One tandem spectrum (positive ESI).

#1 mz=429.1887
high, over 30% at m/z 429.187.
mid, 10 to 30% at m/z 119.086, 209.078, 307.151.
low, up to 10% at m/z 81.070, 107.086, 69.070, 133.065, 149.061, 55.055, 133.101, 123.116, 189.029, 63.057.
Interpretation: Tentative composition C22H30NaO7+. Confidence 0.81. Retention time: 5.6 min.
Peak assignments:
429.187 C22H30NaO7+ precursor
307.151 C15H24NaO5+
209.078 C9H14NaO4+
149.061 C9H9O2+
133.101 C10H13+
133.065 C9H9O+
123.116 C9H15+
119.086 C9H11+
107.086 C8H11+
81.070 C6H9+
69.070 C5H9+
55.055 C4H7+

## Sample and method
Instrument: Q Exactive
Method: C18 RP-UHPLC Q Exactive positive
Run type: blank
Dataset: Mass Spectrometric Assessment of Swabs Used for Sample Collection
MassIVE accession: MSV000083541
